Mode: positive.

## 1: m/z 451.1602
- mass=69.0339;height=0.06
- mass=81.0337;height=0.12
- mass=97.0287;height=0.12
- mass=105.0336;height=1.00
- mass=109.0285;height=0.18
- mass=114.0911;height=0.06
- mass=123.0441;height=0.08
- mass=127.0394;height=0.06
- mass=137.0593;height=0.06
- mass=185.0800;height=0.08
By mass alone: 127.0394 C6H7O3+, 123.0441 C7H7O2+, 114.0911 C6H12NO+, 109.0285 C6H5O2+, 97.0287 C5H5O2+, 81.0337 C5H5O+, 69.0339 C4H5O+. Retention time: 3.2 min.

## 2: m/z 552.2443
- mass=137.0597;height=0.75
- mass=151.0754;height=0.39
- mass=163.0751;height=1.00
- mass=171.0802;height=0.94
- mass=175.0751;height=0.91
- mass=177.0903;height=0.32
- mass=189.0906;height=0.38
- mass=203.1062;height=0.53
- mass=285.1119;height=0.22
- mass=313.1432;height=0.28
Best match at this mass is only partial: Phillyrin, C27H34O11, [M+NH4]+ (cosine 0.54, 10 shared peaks). Retention time: 3.3 min.

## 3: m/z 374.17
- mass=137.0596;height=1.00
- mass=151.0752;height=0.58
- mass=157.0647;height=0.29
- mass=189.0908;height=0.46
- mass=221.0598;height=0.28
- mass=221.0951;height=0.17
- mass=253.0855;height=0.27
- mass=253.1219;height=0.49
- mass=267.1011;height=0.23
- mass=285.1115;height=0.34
Unassigned. Retention time: 3.3 min.

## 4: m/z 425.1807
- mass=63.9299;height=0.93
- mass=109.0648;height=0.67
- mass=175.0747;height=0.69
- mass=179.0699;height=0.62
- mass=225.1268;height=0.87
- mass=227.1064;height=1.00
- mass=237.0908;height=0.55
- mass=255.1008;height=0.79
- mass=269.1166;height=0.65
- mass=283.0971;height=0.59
By mass alone: 109.0648 C7H9O+. Retention time: 3.3 min.

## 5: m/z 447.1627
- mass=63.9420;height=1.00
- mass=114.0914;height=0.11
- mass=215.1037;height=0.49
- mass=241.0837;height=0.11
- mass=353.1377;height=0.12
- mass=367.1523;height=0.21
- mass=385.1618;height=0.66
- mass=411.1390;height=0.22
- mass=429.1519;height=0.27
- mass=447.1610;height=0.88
By mass alone: 114.0914 C6H12NO+. Retention time: 3.3 min.

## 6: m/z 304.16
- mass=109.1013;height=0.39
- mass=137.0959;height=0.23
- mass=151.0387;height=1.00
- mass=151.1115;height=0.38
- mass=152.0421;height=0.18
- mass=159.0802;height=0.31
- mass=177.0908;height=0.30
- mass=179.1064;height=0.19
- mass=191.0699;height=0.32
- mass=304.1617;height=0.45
Unknown. Retention time: 3.4 min.

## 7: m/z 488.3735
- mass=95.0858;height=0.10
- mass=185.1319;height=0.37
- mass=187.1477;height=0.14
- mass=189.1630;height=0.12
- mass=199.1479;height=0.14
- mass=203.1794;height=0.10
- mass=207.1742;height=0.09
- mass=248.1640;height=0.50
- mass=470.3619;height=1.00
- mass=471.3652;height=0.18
By mass alone: 95.0858 C7H11+. Retention time: 3.5 min.

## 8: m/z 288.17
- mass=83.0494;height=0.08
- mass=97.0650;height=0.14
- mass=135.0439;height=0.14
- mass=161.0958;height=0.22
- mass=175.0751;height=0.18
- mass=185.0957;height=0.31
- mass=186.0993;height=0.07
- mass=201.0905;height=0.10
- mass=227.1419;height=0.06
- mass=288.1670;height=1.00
By mass alone: 97.0650 C6H9O+, 83.0494 C5H7O+. Retention time: 3.6 min.

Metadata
Organism or sample type: Euphorbiaceae
MS platform: Q-Exactive Plus
Preparation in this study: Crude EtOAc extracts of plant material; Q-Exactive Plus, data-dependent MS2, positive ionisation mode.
Extract: ethyl acetate
Material: plant crude extract
Method: Q-Exactive Plus, ddMS2, positive mode
Setting: New Caledonia
Study: New Caledonian Euphorbiaceae part1
